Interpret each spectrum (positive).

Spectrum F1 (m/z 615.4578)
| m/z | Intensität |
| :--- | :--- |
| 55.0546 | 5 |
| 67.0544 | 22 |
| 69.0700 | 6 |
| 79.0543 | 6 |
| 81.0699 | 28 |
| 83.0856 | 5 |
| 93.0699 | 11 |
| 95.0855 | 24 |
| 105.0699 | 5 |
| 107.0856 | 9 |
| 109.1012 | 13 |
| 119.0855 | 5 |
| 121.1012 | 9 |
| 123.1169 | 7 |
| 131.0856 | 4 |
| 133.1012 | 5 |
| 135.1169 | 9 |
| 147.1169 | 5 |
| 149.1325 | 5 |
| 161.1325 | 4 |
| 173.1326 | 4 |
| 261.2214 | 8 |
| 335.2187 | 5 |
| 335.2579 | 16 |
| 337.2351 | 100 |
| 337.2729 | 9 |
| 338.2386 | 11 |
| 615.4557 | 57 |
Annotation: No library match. No confident formula. Low-mass fragments fit 149.1325 C11H17+, 135.1169 C10H15+, 123.1169 C9H15+, 119.0855 C9H11+, 109.1012 C8H13+, 107.0856 C8H11+, 95.0855 C7H11+, 93.0699 C7H9+, 83.0856 C6H11+, 81.0699 C6H9+, 79.0543 C6H7+, 69.0700 C5H9+, 67.0544 C5H7+. Elutes at 541 s.

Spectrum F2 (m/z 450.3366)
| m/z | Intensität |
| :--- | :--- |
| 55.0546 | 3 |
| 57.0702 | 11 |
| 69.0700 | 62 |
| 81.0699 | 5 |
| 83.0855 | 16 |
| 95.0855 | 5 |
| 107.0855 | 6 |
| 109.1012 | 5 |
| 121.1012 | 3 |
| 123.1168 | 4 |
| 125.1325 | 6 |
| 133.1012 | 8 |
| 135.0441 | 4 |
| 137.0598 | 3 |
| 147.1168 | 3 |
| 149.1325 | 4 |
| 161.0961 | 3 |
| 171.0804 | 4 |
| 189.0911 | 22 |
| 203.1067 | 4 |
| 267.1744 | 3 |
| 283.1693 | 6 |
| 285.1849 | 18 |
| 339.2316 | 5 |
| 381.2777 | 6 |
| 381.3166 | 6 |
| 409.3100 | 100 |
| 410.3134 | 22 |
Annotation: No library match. Tentative formulas, best first: C30H44NO2+ (score 0.89, explains 93%). Under C30H44NO2+: assigned ions: 409.3100 C28H41O2+, 381.3166 C27H41O+, 381.2777 C26H37O2+, 339.2316 C23H31O2+, 285.1849 C19H25O2+, 283.1693 C19H23O2+, 203.1067 C13H15O2+, 189.0911 C12H13O2+, 149.1325 C11H17+, 133.1012 C10H13+, 125.1325 C9H17+, 123.1168 C9H15+, 109.1012 C8H13+, 107.0855 C8H11+, 95.0855 C7H11+, 83.0855 C6H11+, 81.0699 C6H9+, 69.0700 C5H9+, 57.0702 C4H9+. Elutes at 541 s.

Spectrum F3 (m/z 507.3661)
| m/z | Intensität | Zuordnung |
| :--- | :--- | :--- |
| 55.0546 | 1 | C4H7+ |
| 57.0702 | 2 | C4H9+ |
| 62.0604 | 3 |  |
| 67.0544 | 3 | C5H7+ |
| 69.0701 | 1 | C5H9+ |
| 71.0856 | 2 | C5H11+ |
| 81.0700 | 4 | C6H9+ |
| 83.0856 | 2 | C6H11+ |
| 84.0810 | 1 |  |
| 85.1011 | 1 | C6H13+ |
| 93.0701 | 1 | C7H9+ |
| 95.0857 | 3 | C7H11+ |
| 97.1011 | 1 | C7H13+ |
| 107.0859 | 1 | C8H11+ |
| 109.1013 | 3 | C8H13+ |
| 121.1013 | 1 |  |
| 123.1170 | 1 | C9H15+ |
| 135.1171 | 1 | C10H15+ |
| 149.1326 | 1 | C11H17+ |
| 195.0994 | 8 | C9H16NaO3+ |
| 224.1647 | 11 |  |
| 225.1680 | 2 |  |
| 242.1751 | 2 |  |
| 251.1259 | 6 | C12H20NaO4+ |
| 282.2793 | 7 |  |
| 283.2834 | 2 |  |
| 313.2736 | 3 | C19H37O3+ |
| 507.3654 | 100 | C28H52NaO6+ (precursor) |
Annotation: The ion is C28H52NaO6+. Class: Glycerolipids. (p = 0.99). Elutes at 546 s.

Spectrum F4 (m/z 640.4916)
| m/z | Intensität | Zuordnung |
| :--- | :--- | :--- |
| 67.0543 | 1 |  |
| 81.0699 | 2 | C6H9+ |
| 83.0855 | 1 |  |
| 95.0856 | 2 | C7H11+ |
| 109.1011 | 1 |  |
| 198.1125 | 2 | C10H16NO3+ |
| 200.1646 | 2 | C11H22NO2+ |
| 279.2324 | 1 |  |
| 306.2793 | 2 | C20H36NO+ |
| 317.2085 | 4 | C18H30NaO3+ |
| 335.2191 | 42 | C18H32NaO4+ |
| 336.2223 | 4 |  |
| 344.2560 | 4 | C20H35NNaO2+ |
| 362.2687 | 1 |  |
| 640.4894 | 100 | C38H67NNaO5+ (precursor) |
Annotation: Ion formula probably C38H67NNaO5+. (p = 0.57). Elutes at 540 s.

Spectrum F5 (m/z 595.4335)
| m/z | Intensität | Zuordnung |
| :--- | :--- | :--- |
| 67.0544 | 11 | C5H7+ |
| 69.0700 | 6 | C5H9+ |
| 81.0700 | 19 | C6H9+ |
| 83.0856 | 6 | C6H11+ |
| 93.0700 | 5 | C7H9+ |
| 95.0856 | 18 | C7H11+ |
| 97.1013 | 6 | C7H13+ |
| 109.1013 | 11 | C8H13+ |
| 121.1013 | 6 |  |
| 123.1169 | 8 | C9H15+ |
| 135.1170 | 5 | C10H15+ |
| 170.1541 | 15 |  |
| 182.1541 | 4 |  |
| 184.1698 | 31 |  |
| 196.1699 | 4 |  |
| 198.1855 | 10 |  |
| 200.1649 | 5 |  |
| 279.2320 | 10 | C18H31O2+ |
| 299.1987 | 8 | C18H28NaO2+ |
| 301.2139 | 5 | C18H30NaO2+ |
| 316.2010 | 10 | C18H29NaO3+• |
| 317.2084 | 15 | C18H30NaO3+ |
| 319.2244 | 16 | C18H32NaO3+ |
| 466.4365 | 14 |  |
| 568.5405 | 11 |  |
| 577.4220 | 33 | C36H58NaO4+ |
| 578.4252 | 8 |  |
| 595.4329 | 100 | C36H60NaO5+ (precursor) |
Annotation: Ion C36H60NaO5+, likely [M+Na]+ of C36H60O5; structure open. (p = 0.80). Elutes at 546 s.

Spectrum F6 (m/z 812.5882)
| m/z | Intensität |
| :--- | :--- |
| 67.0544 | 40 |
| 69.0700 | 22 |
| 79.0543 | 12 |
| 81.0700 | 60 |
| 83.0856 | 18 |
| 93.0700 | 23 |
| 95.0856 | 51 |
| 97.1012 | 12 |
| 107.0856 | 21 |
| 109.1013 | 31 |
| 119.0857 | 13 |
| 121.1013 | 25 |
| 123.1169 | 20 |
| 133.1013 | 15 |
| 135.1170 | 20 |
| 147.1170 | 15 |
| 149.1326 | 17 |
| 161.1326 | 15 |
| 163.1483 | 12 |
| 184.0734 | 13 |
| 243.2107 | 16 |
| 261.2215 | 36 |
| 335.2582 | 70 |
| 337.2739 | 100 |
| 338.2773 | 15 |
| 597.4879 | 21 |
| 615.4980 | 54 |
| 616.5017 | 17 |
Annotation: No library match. No confident formula. Low-mass fragments fit 163.1483 C12H19+, 161.1326 C12H17+, 149.1326 C11H17+, 147.1170 C11H15+, 135.1170 C10H15+, 133.1013 C10H13+, 123.1169 C9H15+, 119.0857 C9H11+, 109.1013 C8H13+, 107.0856 C8H11+, 97.1012 C7H13+, 95.0856 C7H11+, 93.0700 C7H9+, 83.0856 C6H11+, 81.0700 C6H9+, 79.0543 C6H7+, 69.0700 C5H9+, 67.0544 C5H7+. Elutes at 544 s.

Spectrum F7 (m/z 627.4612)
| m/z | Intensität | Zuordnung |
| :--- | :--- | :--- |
| 67.0544 | 23 | C5H7+ |
| 69.0700 | 22 | C5H9+ |
| 81.0700 | 69 | C6H9+ |
| 93.0700 | 25 | C7H9+ |
| 95.0856 | 69 | C7H11+ |
| 107.0856 | 42 | C8H11+ |
| 109.1013 | 58 | C8H13+ |
| 119.0857 | 36 | C9H11+ |
| 121.1013 | 43 |  |
| 123.0442 | 77 | C7H7O2+ |
| 123.1169 | 17 | C9H15+ |
| 133.1014 | 24 | C10H13+ |
| 135.1170 | 34 | C10H15+ |
| 147.1170 | 20 | C11H15+ |
| 189.1640 | 25 | C14H21+ |
| 191.1796 | 23 | C14H23+ |
| 200.1647 | 100 |  |
| 201.1668 | 18 |  |
| 203.1069 | 21 | C13H15O2+ |
| 221.1169 | 27 | C13H17O3+ |
| 295.2053 | 20 | C21H27O+ |
| 313.2166 | 31 | C21H29O2+ |
| 331.2267 | 39 | C21H31O3+ |
| 349.2371 | 58 | C21H33O4+ |
| 469.4040 | 21 | C32H53O2+ |
| 591.4408 | 26 | C39H59O4+ |
| 609.4507 | 76 | C39H61O5+ |
| 610.4542 | 20 |  |
Annotation: Ion formula probably C39H63O6+. (p = 0.79). Elutes at 546 s.

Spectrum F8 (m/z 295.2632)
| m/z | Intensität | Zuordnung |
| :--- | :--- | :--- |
| 55.0546 | 30 | C4H7+ |
| 57.0702 | 29 | C4H9+ |
| 67.0544 | 36 | C5H7+ |
| 69.0700 | 74 | C5H9+ |
| 71.0856 | 30 | C5H11+ |
| 81.0700 | 73 | C6H9+ |
| 83.0856 | 73 | C6H11+ |
| 93.0700 | 31 | C7H9+ |
| 95.0856 | 73 | C7H11+ |
| 97.1013 | 70 | C7H13+ |
| 105.0699 | 21 | C8H9+ |
| 107.0856 | 29 | C8H11+ |
| 109.1013 | 53 | C8H13+ |
| 111.1169 | 30 | C8H15+ |
| 119.0856 | 26 | C9H11+ |
| 121.1013 | 35 |  |
| 123.1168 | 31 | C9H15+ |
| 133.1013 | 39 | C10H13+ |
| 135.1169 | 34 | C10H15+ |
| 147.1169 | 32 | C11H15+ |
| 149.1326 | 34 | C11H17+ |
| 151.1119 | 28 | C10H15O+ |
| 161.1326 | 34 | C12H17+ |
| 163.1482 | 25 | C12H19+ |
| 175.1483 | 22 |  |
| 245.2265 | 100 | C18H29+ |
| 263.2371 | 90 | C18H31O+ |
| 277.2167 | 40 |  |
Annotation: A weak lead: FA 18:1;O methyl ester, C19H36O3, [M+H-H2O]+. (p = 0.66). Elutes at 544 s.

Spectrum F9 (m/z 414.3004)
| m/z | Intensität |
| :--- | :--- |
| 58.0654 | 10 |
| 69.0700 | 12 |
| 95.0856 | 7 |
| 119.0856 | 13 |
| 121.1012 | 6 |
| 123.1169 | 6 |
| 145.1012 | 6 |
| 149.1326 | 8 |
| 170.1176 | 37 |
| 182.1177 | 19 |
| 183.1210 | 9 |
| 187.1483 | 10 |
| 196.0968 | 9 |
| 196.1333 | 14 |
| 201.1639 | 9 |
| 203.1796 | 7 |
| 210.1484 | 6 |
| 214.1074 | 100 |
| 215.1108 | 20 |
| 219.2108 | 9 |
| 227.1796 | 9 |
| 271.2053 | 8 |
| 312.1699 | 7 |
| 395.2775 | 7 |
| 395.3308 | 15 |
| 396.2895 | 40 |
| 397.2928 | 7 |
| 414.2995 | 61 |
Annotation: Ion C26H40NO3+, likely [M+H]+ of C26H39NO3; structure open. Elutes at 541 s.

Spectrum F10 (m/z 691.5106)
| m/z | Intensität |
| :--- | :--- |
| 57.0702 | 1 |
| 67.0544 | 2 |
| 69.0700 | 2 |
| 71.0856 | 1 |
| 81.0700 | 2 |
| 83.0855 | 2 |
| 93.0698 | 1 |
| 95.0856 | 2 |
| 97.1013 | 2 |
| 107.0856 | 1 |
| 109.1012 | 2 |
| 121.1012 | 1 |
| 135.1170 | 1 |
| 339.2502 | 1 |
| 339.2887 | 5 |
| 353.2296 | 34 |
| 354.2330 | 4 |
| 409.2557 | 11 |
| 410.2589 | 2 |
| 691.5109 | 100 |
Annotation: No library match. Tentative formulas, best first: C39H72NaO8+ (score 0.13, explains 96%). Low-mass fragments fit 95.0856 C7H11+, 83.0855 C6H11+, 81.0700 C6H9+, 69.0700 C5H9+. Elutes at 539 s.

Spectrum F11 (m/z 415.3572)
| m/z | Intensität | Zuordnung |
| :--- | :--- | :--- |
| 58.0655 | 55 |  |
| 69.0700 | 13 | C5H9+ |
| 81.0700 | 19 | C6H9+ |
| 83.0855 | 11 | C6H11+ |
| 95.0856 | 26 | C7H11+ |
| 97.1013 | 11 | C7H13+ |
| 109.1013 | 15 | C8H13+ |
| 119.0857 | 38 | C9H11+ |
| 123.1169 | 11 | C9H15+ |
| 145.1012 | 11 | C11H13+ |
| 147.1170 | 12 | C11H15+ |
| 159.1170 | 17 | C12H15+ |
| 161.1325 | 12 | C12H17+ |
| 170.1178 | 22 |  |
| 171.1492 | 15 |  |
| 175.1118 | 18 | C12H15O+ |
| 199.1457 | 14 |  |
| 200.0920 | 23 |  |
| 214.1075 | 60 |  |
| 215.1111 | 12 |  |
| 256.1811 | 12 |  |
| 271.2060 | 16 | C19H27O+ |
| 312.1706 | 34 |  |
| 396.2895 | 19 |  |
| 397.2932 | 14 |  |
| 397.3469 | 31 | C28H45O+ |
| 398.2699 | 24 |  |
| 415.3574 | 100 | C28H47O2+ (precursor) |
Annotation: Ion C28H47O2+, likely [M+H]+ of C28H46O2; structure open. A better scan would help confirm this. (p = 0.78). Elutes at 549 s.
Possible structures for C28H46O2 [M+H]+ (probability): C=CC(C)(O)CCC(C)C1CCC2C3CC=C4CC(C)(O)CCC4(C)C3CCC12C: 7% | C=C(C)C1CCC2(O)CCC3C(CCC4C3(C)CCC3C(C)(C)C(O)CCC34C)C12: 4% | none of these: 89%

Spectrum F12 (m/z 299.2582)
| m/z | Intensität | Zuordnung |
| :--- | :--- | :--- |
| 55.0546 | 12 | C4H7+ |
| 57.0702 | 42 | C4H9+ |
| 62.0603 | 51 |  |
| 67.0544 | 21 | C5H7+ |
| 69.0700 | 35 | C5H9+ |
| 71.0856 | 51 | C5H11+ |
| 81.0700 | 60 | C6H9+ |
| 83.0856 | 39 | C6H11+ |
| 85.1012 | 18 | C6H13+ |
| 95.0856 | 59 | C7H11+ |
| 97.1013 | 40 | C7H13+ |
| 107.0856 | 15 | C8H11+ |
| 109.1013 | 35 | C8H13+ |
| 111.1169 | 21 | C8H15+ |
| 119.0854 | 12 | C9H11+ |
| 121.1013 | 13 |  |
| 123.1169 | 25 | C9H15+ |
| 133.1013 | 14 | C10H13+ |
| 135.1169 | 16 | C10H15+ |
| 141.1274 | 28 | C9H17O+ |
| 147.1169 | 19 | C11H15+ |
| 155.1432 | 22 | C10H19O+ |
| 161.1325 | 14 | C12H17+ |
| 165.0911 | 38 |  |
| 245.2263 | 21 | C18H29+ |
| 259.0602 | 100 |  |
| 263.2367 | 20 | C18H31O+ |
| 299.2557 | 16 | C18H35O3+ (precursor) |
Annotation: Ion C18H35O3+, likely [M+H]+ of C18H34O3; structure open. Class: Fatty Acyls. (p = 0.82). Elutes at 551 s.
Possible structures for C18H34O3 [M+H]+ (probability): 9-Oxooctadecanoic acid, CCCCCCCCCC(=O)CCCCCCCC(=O)O: 46% | 10-Oxooctadecanoic acid, CCCCCCCCC(=O)CCCCCCCCC(=O)O: 5% | FA 18:1+1O, CCCCCCCCC1OC1CCCCCCCC(=O)O: 4% | none of these: 45%

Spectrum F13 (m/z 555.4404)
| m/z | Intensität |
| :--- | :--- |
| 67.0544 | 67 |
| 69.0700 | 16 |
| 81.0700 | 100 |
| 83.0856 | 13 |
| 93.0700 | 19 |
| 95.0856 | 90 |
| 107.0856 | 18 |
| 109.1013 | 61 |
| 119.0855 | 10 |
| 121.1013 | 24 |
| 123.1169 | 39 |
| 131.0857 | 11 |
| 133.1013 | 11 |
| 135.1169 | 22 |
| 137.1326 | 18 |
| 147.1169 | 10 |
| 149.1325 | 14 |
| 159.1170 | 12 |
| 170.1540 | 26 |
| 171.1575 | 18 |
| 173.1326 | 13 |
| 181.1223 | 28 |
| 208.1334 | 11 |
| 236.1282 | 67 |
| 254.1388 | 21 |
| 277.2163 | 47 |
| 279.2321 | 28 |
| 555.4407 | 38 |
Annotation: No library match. No confident formula. Low-mass fragments fit 173.1326 C13H17+, 170.1540 C10H20NO+, 159.1170 C12H15+, 149.1325 C11H17+, 147.1169 C11H15+, 137.1326 C10H17+, 135.1169 C10H15+, 133.1013 C10H13+, 131.0857 C10H11+, 123.1169 C9H15+, 119.0855 C9H11+, 109.1013 C8H13+, 107.0856 C8H11+, 95.0856 C7H11+, 93.0700 C7H9+, 83.0856 C6H11+, 81.0700 C6H9+, 69.0700 C5H9+, 67.0544 C5H7+. Elutes at 545 s.

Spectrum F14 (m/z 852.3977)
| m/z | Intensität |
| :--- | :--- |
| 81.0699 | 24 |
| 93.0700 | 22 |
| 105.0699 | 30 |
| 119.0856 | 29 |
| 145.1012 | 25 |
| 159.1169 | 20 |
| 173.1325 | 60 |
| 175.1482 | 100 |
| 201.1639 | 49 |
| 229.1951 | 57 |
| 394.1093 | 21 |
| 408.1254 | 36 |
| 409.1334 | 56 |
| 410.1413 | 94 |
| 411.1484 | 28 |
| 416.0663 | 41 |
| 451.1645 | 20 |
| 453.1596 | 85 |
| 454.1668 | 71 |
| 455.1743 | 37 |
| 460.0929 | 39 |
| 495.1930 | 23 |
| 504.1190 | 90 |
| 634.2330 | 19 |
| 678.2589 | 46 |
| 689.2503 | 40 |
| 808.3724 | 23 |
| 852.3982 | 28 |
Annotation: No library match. No confident formula. Low-mass fragments fit 173.1325 C13H17+, 159.1169 C12H15+, 145.1012 C11H13+, 119.0856 C9H11+, 105.0699 C8H9+, 93.0700 C7H9+, 81.0699 C6H9+. Elutes at 541 s.

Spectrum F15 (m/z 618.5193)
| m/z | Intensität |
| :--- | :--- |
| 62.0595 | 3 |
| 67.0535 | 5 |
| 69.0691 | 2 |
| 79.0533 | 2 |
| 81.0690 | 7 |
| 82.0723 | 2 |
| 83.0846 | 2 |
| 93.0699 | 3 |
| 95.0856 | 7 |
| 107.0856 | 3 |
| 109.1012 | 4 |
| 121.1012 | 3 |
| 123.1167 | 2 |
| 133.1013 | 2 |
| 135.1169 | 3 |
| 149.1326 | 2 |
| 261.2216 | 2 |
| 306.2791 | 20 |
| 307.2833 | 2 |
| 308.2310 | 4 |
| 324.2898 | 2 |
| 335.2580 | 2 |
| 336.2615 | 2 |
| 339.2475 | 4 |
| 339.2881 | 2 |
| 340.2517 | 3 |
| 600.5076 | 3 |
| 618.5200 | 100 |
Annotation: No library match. No confident formula. Precursor loses H2O to 600.5076. Low-mass fragments fit 149.1326 C11H17+, 135.1169 C10H15+, 133.1013 C10H13+, 123.1167 C9H15+, 109.1012 C8H13+, 107.0856 C8H11+, 95.0856 C7H11+, 93.0699 C7H9+. Elutes at 542 s.

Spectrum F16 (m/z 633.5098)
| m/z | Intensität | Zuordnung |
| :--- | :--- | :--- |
| 67.0544 | 68 | C5H7+ |
| 69.0700 | 44 | C5H9+ |
| 71.0856 | 27 | C5H11+ |
| 79.0543 | 25 | C6H7+ |
| 81.0700 | 100 | C6H9+ |
| 83.0856 | 36 | C6H11+ |
| 93.0700 | 52 | C7H9+ |
| 95.0856 | 97 | C7H11+ |
| 97.1013 | 25 | C7H13+ |
| 107.0856 | 46 | C8H11+ |
| 109.1013 | 61 | C8H13+ |
| 119.0857 | 25 | C9H11+ |
| 121.1012 | 62 |  |
| 123.1169 | 32 | C9H15+ |
| 133.1012 | 29 | C10H13+ |
| 135.1169 | 57 | C10H15+ |
| 147.1169 | 27 | C11H15+ |
| 149.1325 | 39 | C11H17+ |
| 161.1325 | 28 | C12H17+ |
| 163.1481 | 27 | C12H19+ |
| 173.1323 | 23 | C13H17+ |
| 243.2108 | 35 | C18H27+ |
| 261.2214 | 90 | C18H29O+ |
| 277.2163 | 44 | C18H29O2+ |
| 339.2893 | 38 | C21H39O3+ |
| 351.2130 | 26 |  |
| 351.2529 | 27 | C21H35O4+ |
| 615.4985 | 38 | C39H67O5+ |
Annotation: Ion formula probably C39H69O6+. Elutes at 542 s.

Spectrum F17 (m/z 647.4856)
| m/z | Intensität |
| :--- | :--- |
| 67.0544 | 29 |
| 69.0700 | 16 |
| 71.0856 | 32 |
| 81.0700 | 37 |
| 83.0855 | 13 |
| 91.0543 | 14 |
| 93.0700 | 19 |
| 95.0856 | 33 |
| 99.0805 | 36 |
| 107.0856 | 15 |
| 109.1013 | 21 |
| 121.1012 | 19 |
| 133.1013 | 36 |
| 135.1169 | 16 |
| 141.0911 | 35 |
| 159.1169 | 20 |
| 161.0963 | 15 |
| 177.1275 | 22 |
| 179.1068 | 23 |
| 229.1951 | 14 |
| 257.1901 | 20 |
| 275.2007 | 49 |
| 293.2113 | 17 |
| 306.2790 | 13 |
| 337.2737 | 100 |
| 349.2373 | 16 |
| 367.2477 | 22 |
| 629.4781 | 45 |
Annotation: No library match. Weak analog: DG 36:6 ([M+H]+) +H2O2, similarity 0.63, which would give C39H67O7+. No confident formula. Low-mass fragments fit 159.1169 C12H15+, 141.0911 C8H13O2+, 135.1169 C10H15+, 133.1013 C10H13+, 109.1013 C8H13+, 107.0856 C8H11+, 99.0805 C6H11O+, 95.0856 C7H11+, 93.0700 C7H9+, 91.0543 C7H7+, 83.0855 C6H11+, 81.0700 C6H9+, 71.0856 C5H11+, 69.0700 C5H9+, 67.0544 C5H7+. Elutes at 542 s.

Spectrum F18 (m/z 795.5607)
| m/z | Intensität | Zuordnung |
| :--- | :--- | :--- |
| 67.0544 | 20 | C5H7+ |
| 69.0700 | 9 | C5H9+ |
| 79.0543 | 7 | C6H7+ |
| 81.0699 | 28 | C6H9+ |
| 83.0855 | 8 | C6H11+ |
| 86.0964 | 10 | C5H12N+ |
| 93.0700 | 11 | C7H9+ |
| 95.0856 | 27 | C7H11+ |
| 107.0856 | 10 | C8H11+ |
| 109.1012 | 16 | C8H13+ |
| 119.0855 | 6 | C9H11+ |
| 121.1012 | 13 |  |
| 123.1168 | 9 | C9H15+ |
| 133.1012 | 7 | C10H13+ |
| 135.1169 | 11 | C10H15+ |
| 147.1169 | 7 | C11H15+ |
| 149.1326 | 9 | C11H17+ |
| 161.1324 | 7 | C12H17+ |
| 163.1481 | 7 | C12H19+ |
| 184.0734 | 100 |  |
| 220.0945 | 14 | C10H15NNaO3+ |
| 243.2108 | 8 | C18H27+ |
| 261.2215 | 21 | C18H29O+ |
| 321.2400 | 8 | C18H34NaO3+ |
| 335.2581 | 25 |  |
| 337.2737 | 37 |  |
| 599.4644 | 18 |  |
| 615.4976 | 14 |  |
Annotation: Ion formula probably C42H81N2NaO8P+. This ion alone may not settle the call. (p = 0.75). Elutes at 544 s.

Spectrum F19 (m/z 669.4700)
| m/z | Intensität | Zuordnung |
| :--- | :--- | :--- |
| 55.0546 | 1 |  |
| 67.0544 | 3 | C5H7+ |
| 69.0700 | 2 | C5H9+ |
| 79.0542 | 1 |  |
| 81.0699 | 4 | C6H9+ |
| 83.0855 | 2 |  |
| 93.0699 | 1 |  |
| 95.0855 | 4 | C7H11+ |
| 97.1013 | 1 |  |
| 107.0856 | 1 |  |
| 109.1013 | 2 | C8H13+ |
| 121.1013 | 1 |  |
| 123.1168 | 1 |  |
| 133.1013 | 1 |  |
| 135.1168 | 1 |  |
| 147.1169 | 1 |  |
| 317.2085 | 7 | C18H30NaO3+ |
| 333.2035 | 42 | C18H30NaO4+ |
| 334.2067 | 4 |  |
| 335.2189 | 2 | C18H32NaO4+ |
| 337.2736 | 4 | C21H37O3+ |
| 338.2766 | 1 |  |
| 373.2350 | 3 | C21H34NaO4+ |
| 375.2513 | 1 |  |
| 389.2298 | 5 | C21H34NaO5+ |
| 391.2460 | 1 |  |
| 529.4227 | 4 | C32H58NaO4+ |
| 669.4697 | 100 | C39H66NaO7+ (precursor) |
Annotation: Ion formula probably C39H66NaO7+. Elutes at 540 s.

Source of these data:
Sample origin: Alternaria
Mass spectrometer: Q Exactive
Preparation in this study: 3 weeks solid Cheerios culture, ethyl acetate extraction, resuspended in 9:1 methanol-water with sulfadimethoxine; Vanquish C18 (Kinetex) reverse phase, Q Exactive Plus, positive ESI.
Sample: material: fungal culture extract; time: 3 weeks; extract: ethyl acetate; method: C18 reverse phase, positive ESI, Q Exactive
Project: Chemical and Genetic Fungal Diversity
Accession: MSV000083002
